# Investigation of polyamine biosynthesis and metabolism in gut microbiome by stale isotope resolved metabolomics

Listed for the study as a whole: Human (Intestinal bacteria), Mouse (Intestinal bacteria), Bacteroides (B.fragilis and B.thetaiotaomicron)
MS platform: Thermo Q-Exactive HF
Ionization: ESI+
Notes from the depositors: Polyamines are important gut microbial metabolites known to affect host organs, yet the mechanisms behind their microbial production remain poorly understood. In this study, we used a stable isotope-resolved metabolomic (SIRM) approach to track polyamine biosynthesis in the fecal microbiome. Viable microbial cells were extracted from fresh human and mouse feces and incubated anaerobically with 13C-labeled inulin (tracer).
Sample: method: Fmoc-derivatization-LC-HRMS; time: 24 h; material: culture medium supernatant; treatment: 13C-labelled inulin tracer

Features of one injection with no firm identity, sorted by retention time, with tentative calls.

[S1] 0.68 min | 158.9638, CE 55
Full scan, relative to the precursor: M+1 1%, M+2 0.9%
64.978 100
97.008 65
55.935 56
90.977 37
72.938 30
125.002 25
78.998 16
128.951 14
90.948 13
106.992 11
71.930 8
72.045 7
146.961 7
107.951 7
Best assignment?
Reads as inorganic or metal-containing ion. (p = 0.80)

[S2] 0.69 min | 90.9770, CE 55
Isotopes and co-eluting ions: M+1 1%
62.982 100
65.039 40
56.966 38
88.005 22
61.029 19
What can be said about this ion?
Reads as inorganic or metal-containing ion. (p = 0.80)

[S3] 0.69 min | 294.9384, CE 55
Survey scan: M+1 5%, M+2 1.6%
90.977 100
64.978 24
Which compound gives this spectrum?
Reads as salt cluster ion (C4O4F6Na3+). (p = 0.94)

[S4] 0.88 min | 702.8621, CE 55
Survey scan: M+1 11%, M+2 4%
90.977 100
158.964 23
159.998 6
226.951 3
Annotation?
Reads as salt cluster ion (C10H10O20Na11+). (p = 0.90)

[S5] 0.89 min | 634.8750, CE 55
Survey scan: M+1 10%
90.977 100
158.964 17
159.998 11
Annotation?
Reads as inorganic or metal-containing ion. (p = 0.80)

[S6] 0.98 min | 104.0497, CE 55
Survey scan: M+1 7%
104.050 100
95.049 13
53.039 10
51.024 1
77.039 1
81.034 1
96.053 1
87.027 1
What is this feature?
Tentative composition C7H6N+. The call may need more than this one scan.

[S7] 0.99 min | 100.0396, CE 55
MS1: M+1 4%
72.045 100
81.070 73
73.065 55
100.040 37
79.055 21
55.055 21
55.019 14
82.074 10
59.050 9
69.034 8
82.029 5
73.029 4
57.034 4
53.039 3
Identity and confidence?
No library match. No confident formula. Neutral losses: CO to 72.045, CH3NO to 55.019.

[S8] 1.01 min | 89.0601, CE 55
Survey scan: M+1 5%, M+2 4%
61.029 100 C2H5O2+ loss of C2H4
89.060 5 C4H9O2+ precursor
Identity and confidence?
Likely formula C4H8O2 ([M+H]+, ion C4H9O2+). (p = 0.76).
Chance of each structure for C4H8O2 [M+H]+: Ethyl acetate, CCOC(C)=O, p=41%; 2-methoxy-3-methyloxirane, COC1OC1C, p=5%; 2-methyloxetan-2-ol, CC1(O)CCO1, p=4%; other, p=50%
